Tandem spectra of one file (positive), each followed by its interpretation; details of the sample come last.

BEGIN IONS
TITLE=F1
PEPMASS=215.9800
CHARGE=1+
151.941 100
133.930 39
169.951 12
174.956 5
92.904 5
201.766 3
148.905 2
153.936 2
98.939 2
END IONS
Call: Reads as inorganic or metal-containing ion. Retention 668 s.

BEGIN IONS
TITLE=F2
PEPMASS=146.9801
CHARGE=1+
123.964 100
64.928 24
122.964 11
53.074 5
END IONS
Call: Reads as inorganic or metal-containing ion. Retention 739 s.

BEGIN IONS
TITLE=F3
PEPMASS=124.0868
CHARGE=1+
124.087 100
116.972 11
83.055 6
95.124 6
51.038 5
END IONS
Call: Ion formula probably C6H10N3+. Retention 740 s.

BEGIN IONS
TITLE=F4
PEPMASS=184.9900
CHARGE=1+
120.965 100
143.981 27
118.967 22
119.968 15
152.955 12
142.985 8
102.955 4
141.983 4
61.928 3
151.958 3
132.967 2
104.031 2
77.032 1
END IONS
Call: Reads as inorganic or metal-containing ion. Retention 766 s.

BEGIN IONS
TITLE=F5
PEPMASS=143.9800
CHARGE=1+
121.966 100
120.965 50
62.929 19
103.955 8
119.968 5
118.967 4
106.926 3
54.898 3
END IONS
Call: Reads as inorganic or metal-containing ion. Retention 818 s.

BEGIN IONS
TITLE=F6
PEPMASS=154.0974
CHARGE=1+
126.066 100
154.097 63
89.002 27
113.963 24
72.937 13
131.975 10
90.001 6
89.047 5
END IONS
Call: Ion formula probably C7H12N3O+. Another ion of the same compound would help confirm this. Retention 822 s.
Peaks: 154.097: precursor; 126.066: C5H8N3O+ (C2H4 lost)

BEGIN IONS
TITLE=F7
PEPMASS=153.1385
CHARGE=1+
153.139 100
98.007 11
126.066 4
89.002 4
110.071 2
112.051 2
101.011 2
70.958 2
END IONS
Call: Composition C9H17N2+; not identified further. Another ion of the same compound would help confirm this. Retention 823 s.

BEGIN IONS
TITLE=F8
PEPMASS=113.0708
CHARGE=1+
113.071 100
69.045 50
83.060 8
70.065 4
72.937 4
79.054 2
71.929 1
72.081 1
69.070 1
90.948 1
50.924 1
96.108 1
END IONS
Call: [M+H]+ of C5H8N2O; a weak lead is OCCn1ccnc1 or something close to it. Likely class: Azoles. Retention 825 s.
Peaks: 113.071: precursor; 83.060: C4H7N2+ (CH2O lost); 70.065: C4H8N+ (HNCO lost); 69.045: C3H5N2+ (C2H4O lost)
Ranked candidates for C5H8N2O [M+H]+: OCCn1ccnc1 (38%); not listed (62%)

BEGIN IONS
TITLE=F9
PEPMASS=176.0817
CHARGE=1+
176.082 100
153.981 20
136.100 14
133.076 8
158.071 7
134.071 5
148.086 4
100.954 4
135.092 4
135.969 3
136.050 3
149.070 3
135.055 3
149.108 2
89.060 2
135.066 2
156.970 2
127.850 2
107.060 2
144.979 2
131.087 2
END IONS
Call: Composition C9H10N3O+; not identified further. A better scan would help confirm this. Retention 826 s.

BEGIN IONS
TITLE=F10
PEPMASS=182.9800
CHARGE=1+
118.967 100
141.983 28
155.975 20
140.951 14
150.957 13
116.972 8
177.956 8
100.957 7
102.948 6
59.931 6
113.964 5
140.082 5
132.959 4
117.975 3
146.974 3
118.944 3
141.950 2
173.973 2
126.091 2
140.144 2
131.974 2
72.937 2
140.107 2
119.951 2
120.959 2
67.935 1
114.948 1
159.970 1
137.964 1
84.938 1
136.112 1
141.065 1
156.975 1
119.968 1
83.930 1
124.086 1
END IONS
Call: Reads as inorganic or metal-containing ion. Retention 827 s.

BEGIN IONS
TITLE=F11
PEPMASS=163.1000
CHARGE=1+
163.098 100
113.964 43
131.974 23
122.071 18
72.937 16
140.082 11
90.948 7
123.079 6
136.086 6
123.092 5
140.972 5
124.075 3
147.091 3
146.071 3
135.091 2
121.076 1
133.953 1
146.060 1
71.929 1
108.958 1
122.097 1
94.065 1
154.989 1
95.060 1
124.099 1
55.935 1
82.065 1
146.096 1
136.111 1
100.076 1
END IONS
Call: No confident formula. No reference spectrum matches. Retention 828 s.

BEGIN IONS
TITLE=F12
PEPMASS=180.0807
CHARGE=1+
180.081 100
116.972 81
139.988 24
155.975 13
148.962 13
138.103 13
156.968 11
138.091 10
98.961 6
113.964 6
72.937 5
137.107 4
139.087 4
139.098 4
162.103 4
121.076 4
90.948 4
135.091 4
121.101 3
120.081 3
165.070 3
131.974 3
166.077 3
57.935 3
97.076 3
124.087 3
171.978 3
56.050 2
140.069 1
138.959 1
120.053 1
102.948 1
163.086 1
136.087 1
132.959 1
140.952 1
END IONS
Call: No confident formula. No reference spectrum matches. Retention 829 s.

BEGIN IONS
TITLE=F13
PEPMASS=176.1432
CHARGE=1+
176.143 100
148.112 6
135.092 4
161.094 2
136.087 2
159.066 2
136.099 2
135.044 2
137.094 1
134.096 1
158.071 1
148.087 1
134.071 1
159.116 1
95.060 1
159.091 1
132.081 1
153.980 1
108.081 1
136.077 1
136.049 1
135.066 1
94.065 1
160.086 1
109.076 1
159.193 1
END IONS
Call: Ion formula probably C12H18N+. Retention 829 s.

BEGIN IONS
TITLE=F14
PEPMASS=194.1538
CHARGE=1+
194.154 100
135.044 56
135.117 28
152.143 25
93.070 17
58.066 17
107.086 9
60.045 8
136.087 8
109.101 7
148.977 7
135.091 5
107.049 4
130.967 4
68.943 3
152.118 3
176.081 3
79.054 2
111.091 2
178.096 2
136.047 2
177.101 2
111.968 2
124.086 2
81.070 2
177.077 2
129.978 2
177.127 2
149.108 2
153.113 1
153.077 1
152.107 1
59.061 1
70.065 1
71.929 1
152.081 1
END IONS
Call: Ion C12H20NO+, likely [M+H]+ of C12H19NO; structure open. Retention 831 s.
Peaks: 194.154: precursor; 152.143: C10H18N+ (C2H2O lost); 135.117: C10H15+ (C2H5NO lost); 109.101: C8H13+ (C4H7NO lost); 107.086: C8H11+ (C4H9NO lost); 107.049: C7H7O+ (C5H13N lost); 93.070: C7H9+; 79.054: C6H7+; 60.045: C2H6NO+; 58.066: C3H8N+

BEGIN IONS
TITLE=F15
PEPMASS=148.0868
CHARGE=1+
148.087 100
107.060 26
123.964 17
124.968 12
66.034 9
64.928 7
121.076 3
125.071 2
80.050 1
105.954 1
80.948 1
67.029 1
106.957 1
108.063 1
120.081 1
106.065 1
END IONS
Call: Composition C8H10N3+; not identified further. Retention 832 s.

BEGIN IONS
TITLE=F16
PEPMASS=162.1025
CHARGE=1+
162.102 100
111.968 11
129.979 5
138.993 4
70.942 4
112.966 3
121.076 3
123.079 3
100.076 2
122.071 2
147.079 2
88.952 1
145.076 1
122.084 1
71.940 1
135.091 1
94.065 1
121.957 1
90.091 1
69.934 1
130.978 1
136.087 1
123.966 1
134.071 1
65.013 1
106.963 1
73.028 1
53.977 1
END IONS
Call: Composition C9H12N3+; not identified further. A better scan would help confirm this. Retention 832 s.

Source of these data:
MS platform: Q Exactive
Method: C18 positive mode Q Exactive
Run type: blank
Title: ONR Primary - Human-Plasma
